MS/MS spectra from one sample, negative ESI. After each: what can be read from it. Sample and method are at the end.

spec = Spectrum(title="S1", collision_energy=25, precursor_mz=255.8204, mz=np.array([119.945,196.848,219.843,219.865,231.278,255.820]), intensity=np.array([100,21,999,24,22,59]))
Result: Reads as inorganic or metal-containing ion. This scan alone may not settle the call. Confidence 0.78. Retention time: 17.9 min.

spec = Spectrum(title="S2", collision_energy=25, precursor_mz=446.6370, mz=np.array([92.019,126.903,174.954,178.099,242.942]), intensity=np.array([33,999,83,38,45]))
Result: Reads as inorganic or metal-containing ion. This scan alone may not settle the call. Confidence 0.78. Retention time: 17.9 min.

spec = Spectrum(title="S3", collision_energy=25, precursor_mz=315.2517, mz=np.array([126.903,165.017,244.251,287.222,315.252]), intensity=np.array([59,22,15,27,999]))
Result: Ion formula probably C18H35O4-. Retention time: 17.9 min.

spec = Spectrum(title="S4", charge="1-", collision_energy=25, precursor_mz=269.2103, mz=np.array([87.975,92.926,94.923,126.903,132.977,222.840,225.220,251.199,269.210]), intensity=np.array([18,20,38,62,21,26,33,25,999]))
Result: Neutral losses: H2O to 251.199, CO2 to 225.220. Ion formula C16H29O3-; adduct and structure open. This scan alone may not settle the call. Retention time: 17.9 min.

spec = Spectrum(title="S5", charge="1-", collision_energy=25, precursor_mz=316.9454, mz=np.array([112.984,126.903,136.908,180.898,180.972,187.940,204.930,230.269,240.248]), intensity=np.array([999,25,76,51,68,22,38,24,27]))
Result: Reads as inorganic or metal-containing ion. Confidence 0.80. Retention time: 17.9 min.

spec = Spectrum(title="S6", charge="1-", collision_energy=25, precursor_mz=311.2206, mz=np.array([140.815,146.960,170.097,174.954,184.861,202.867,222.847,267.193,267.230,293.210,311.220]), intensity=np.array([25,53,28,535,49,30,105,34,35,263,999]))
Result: Neutral losses: H2O to 293.210. Fragments: 293.210 C18H29O3-, 267.230 C17H31O2-. Ion formula probably C18H31O4-. Retention time: 17.9 min.

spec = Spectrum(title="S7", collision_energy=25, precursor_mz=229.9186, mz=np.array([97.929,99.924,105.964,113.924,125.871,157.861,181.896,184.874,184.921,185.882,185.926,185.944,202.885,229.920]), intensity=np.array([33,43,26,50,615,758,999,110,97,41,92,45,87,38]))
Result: Reads as inorganic or metal-containing ion. Confidence 0.80. The spectrum may be mixed. Retention time: 17.9 min.

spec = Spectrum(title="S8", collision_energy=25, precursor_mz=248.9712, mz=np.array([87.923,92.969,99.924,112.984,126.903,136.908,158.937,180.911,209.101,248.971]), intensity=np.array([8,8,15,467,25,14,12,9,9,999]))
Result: Reads as inorganic or metal-containing ion. Confidence 0.80. The spectrum may be mixed. Retention time: 17.9 min.

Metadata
Organism: Mus musculus
MS platform: Thermo Q Exactive Plus Orbitrap
Genotype: wild type
Time: 16 weeks
Material: liver
Treatment: high-fat diet
Method: negative mode, reversed phase C18
Sample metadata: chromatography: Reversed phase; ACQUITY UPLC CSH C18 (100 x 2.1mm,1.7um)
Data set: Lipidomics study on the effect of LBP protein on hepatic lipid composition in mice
